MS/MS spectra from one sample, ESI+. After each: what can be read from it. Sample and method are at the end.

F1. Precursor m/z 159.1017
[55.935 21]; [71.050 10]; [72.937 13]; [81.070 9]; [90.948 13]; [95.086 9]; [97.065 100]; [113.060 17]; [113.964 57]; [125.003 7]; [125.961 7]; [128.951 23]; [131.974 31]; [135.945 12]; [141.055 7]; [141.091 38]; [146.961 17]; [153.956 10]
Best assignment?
Likely formula C8H14O3 ([M+H]+, ion C8H15O3+). Much of the strong signal is not assigned to this ion. It comes off at 0.6 min.

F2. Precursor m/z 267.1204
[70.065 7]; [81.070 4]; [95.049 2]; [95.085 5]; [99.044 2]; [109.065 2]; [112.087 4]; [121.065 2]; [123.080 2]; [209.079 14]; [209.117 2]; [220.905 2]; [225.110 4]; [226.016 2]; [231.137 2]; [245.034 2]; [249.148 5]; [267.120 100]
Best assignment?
Neutral losses: C2H2O to 225.110. Low-mass fragments fit 112.087 C5H10N3+, 95.085 C7H11+, 81.070 C6H9+, 70.065 C4H8N+. Commonly read as 70.065 (proline immonium), though other structures fit. It comes off at 0.7 min.

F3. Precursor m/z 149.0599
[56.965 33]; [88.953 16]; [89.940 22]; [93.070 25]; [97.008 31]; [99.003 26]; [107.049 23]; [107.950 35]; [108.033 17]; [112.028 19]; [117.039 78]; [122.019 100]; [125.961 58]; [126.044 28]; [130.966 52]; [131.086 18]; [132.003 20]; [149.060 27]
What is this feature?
Tentative composition C9H9O2+. Much of the strong signal is not assigned to this ion. It comes off at 0.7 min.

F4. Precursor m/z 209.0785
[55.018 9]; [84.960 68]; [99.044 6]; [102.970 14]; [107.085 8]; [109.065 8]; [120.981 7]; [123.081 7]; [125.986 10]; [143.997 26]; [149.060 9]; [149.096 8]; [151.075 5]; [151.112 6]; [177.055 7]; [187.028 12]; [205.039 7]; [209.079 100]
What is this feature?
Ion formula C9H14NaO4+; adduct and structure open. Another ion of the same compound would help confirm this. Much of the strong signal is not assigned to this ion. It comes off at 0.7 min.

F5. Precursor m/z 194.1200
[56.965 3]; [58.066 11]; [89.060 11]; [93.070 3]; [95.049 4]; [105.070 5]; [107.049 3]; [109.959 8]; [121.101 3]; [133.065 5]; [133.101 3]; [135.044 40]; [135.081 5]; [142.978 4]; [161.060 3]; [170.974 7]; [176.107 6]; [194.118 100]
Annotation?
Low-mass fragments fit 89.060 C4H9O2+, 58.066 C3H8N+. Commonly read as 89.060 (polyethylene glycol unit), though other structures fit. It comes off at 0.7 min.

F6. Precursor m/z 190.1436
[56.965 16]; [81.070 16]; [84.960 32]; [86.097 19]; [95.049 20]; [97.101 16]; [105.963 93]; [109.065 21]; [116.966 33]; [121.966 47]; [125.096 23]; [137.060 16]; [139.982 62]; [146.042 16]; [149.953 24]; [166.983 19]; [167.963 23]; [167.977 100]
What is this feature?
Ion formula C9H20NO3+; adduct and structure open. A better scan would help confirm this. Much of the strong signal is not assigned to this ion. It comes off at 0.7 min.

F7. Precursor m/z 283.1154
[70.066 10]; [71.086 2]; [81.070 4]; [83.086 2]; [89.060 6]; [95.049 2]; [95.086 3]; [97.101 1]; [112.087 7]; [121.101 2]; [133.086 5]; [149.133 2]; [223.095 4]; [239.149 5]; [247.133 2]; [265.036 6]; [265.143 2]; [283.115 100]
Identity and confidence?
Neutral losses: C2H4O2 to 223.095. Formula candidates: C10H15N6O4+ (score 0.69, explains 75%). The first would be C10H14N6O4 as [M+H]+. Under C10H15N6O4+: fragment formulas: 112.087 C5H10N3+, 95.049 C6H7O+, 89.060 C4H9O2+, 83.086 C6H11+, 81.070 C6H9+, 71.086 C5H11+, 70.066 C4H8N+. It comes off at 0.7 min.

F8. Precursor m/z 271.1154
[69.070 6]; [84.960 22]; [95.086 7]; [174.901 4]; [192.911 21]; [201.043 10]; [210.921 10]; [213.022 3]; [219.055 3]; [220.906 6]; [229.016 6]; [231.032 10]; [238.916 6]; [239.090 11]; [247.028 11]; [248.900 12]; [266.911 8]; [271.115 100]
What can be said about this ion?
Ion formula C11H20NaO6+; adduct and structure open. A better scan would help confirm this. It comes off at 0.7 min.

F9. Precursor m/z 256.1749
[84.960 17]; [89.060 100] = C4H9O2+; [133.086 60]; [140.068 13]; [151.097 5] = C6H15O4+; [158.928 4]; [176.938 8]; [177.112 10] = C8H17O4+ (C2H9NO2 lost); [185.048 7]; [197.048 5]; [203.059 10]; [204.933 9]; [215.059 31]; [232.928 16]; [233.033 4]; [233.070 15]; [239.149 54] = C10H23O6+ (NH3 lost); [250.939 10]
Best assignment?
[M+NH4]+ of C10H22O6; best candidate, uncertain: pentaethylene glycol, OCCOCCOCCOCCOCCO. Class: Organooxygen compounds. Estimated probability 0.53. It comes off at 0.7 min.
Ranked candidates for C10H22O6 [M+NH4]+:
  pentaethylene glycol, OCCOCCOCCOCCOCCO, p=0.53
  other, p=0.47

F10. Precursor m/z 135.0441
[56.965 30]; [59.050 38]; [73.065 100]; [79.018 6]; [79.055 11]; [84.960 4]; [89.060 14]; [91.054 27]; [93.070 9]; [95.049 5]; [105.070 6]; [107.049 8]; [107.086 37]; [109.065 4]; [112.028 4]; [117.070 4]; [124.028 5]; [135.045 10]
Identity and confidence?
Ion formula C8H7O2+; adduct and structure open. Much of the strong signal is not assigned to this ion. It comes off at 0.7 min.

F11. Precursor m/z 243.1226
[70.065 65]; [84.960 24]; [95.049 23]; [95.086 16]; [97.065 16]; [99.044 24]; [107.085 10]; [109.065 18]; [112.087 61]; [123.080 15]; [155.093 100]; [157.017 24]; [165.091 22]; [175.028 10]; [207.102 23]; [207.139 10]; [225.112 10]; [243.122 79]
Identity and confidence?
Neutral losses: 2 H2O to 207.102, C6H10O4 to 97.065. Low-mass fragments fit 107.085 C8H11+, 95.086 C7H11+, 70.065 C4H8N+. Commonly read as 70.065 (proline immonium), though other structures fit. It comes off at 0.7 min.

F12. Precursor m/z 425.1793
[140.068 7]; [192.203 3]; [209.079 15] = C9H14NaO4+; [239.088 14] = C10H16NaO5+; [340.007 3]; [413.341 4]; [425.178 100] = C19H30NaO9+ (precursor)
Which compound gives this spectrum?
Likely formula C19H30O9 ([M+Na]+, ion C19H30NaO9+). Another ion of the same compound would help confirm this. Estimated probability 0.87. It comes off at 0.7 min.

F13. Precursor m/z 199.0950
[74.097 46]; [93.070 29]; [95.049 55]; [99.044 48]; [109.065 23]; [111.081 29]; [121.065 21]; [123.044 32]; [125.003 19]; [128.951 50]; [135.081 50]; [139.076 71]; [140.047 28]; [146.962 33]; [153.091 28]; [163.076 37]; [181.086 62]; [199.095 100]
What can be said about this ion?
Low-mass fragments fit 93.070 C7H9+. It comes off at 0.7 min.

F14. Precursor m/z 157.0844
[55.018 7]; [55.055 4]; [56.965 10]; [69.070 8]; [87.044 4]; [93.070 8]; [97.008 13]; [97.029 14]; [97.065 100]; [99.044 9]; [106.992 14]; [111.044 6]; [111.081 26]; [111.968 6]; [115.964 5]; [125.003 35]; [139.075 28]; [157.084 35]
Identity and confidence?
Tentative composition C6H14NaO3+. A better scan would help confirm this. It comes off at 0.7 min.

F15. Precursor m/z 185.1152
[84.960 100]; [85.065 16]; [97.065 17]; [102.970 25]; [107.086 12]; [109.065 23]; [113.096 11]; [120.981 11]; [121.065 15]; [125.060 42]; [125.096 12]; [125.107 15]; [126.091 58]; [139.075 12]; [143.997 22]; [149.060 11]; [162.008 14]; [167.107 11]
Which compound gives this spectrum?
Unassigned. It comes off at 0.7 min.

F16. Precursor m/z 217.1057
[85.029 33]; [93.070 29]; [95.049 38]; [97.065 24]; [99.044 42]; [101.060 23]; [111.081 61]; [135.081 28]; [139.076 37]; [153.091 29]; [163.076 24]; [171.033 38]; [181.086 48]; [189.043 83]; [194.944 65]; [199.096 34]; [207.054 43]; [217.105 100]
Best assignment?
Neutral losses: H2O to 199.096. Low-mass fragments fit 101.060 C5H9O2+, 93.070 C7H9+, 85.029 C4H5O2+. It comes off at 0.7 min.

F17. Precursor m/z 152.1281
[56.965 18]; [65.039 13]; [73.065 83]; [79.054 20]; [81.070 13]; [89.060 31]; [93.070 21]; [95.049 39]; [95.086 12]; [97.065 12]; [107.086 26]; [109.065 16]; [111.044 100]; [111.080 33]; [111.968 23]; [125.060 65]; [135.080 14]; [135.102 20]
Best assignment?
Ion formula C6H18NO3+; adduct and structure open. Much of the strong signal is not assigned to this ion. It comes off at 0.8 min.

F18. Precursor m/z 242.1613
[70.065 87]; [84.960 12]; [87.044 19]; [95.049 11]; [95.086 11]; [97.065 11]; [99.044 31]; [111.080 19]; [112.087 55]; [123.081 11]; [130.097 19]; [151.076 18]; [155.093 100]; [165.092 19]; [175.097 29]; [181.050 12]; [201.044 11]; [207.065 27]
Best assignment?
Tentative composition C9H24NO6+. A better scan would help confirm this. It comes off at 0.8 min.

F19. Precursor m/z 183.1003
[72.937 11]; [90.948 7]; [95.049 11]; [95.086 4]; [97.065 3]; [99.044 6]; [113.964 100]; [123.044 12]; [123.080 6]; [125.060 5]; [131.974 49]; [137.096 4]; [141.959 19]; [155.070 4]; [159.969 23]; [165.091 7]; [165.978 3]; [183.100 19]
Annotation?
Likely inorganic or metal-containing ion. A better scan would help confirm this. Estimated probability 0.71. It comes off at 0.8 min.

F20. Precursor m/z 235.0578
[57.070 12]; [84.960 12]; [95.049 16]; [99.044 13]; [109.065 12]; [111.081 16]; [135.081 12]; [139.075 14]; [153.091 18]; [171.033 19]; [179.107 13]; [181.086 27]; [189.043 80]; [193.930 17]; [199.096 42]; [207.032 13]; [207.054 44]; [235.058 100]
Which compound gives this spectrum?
Tentative composition C10H12NaO5+. A better scan would help confirm this. Much of the strong signal is not assigned to this ion. It comes off at 0.8 min.

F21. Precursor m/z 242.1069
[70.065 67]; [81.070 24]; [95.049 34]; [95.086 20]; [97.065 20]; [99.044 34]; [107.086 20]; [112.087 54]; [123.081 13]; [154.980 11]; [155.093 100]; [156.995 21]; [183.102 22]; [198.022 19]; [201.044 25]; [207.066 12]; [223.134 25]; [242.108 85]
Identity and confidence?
Low-mass fragments fit 155.093 C6H11N4O+, 112.087 C5H10N3+, 107.086 C8H11+, 95.086 C7H11+, 81.070 C6H9+, 70.065 C4H8N+. Commonly read as 70.065 (proline immonium), though other structures fit. Formula candidates: C9H16N5OS+ (score 0.10, explains 57%). It comes off at 0.8 min.

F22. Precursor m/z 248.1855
[84.960 22]; [85.065 44] = C5H9O+; [95.086 12] = C7H11+; [107.086 27] = C8H11+; [109.065 50] = C7H9O+; [121.101 23]; [125.096 25]; [127.076 38] = C7H11O2+; [149.097 21] = C10H13O+ (C2H13NO3 lost); [155.107 57] = C9H15O2+ (C3H11NO2 lost); [167.107 100] = C10H15O2+ (C2H11NO2 lost); [185.118 99] = C10H17O3+ (C2H9NO lost); [192.911 26]; [195.102 28]; [203.023 19]; [207.061 24]; [210.922 11]; [213.112 12]
Annotation?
Likely formula C12H22O4 ([M+NH4]+, ion C12H26NO4+). Estimated probability 0.88. It comes off at 0.8 min.

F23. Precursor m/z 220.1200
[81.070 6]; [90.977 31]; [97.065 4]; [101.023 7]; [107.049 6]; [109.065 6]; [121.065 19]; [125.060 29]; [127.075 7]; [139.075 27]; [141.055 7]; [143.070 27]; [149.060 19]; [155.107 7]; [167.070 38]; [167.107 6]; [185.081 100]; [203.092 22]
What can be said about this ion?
Low-mass fragments fit 101.023 C4H5O3+, 81.070 C6H9+. It comes off at 0.8 min.

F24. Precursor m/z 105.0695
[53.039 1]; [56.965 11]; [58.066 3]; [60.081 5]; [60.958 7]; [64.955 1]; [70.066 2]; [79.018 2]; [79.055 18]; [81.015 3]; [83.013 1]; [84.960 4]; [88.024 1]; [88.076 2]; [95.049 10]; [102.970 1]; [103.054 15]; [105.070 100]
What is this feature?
Ion formula C8H9+; adduct and structure open. It comes off at 0.8 min.

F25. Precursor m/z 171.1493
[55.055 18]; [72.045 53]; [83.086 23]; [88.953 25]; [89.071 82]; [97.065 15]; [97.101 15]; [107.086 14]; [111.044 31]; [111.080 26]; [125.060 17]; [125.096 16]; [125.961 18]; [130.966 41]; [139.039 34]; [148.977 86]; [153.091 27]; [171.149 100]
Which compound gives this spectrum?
Ion formula C9H19N2O+; adduct and structure open. It comes off at 0.8 min.

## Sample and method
Source: Homo sapiens
Mass spectrometer: Q Exactive
Sample: extract: ethanol-water (9:1); clinical group: healthy; material: nasal cavity; method: C18 positive ESI, Q Exactive
Title: Amerindians UrbanizationGradient
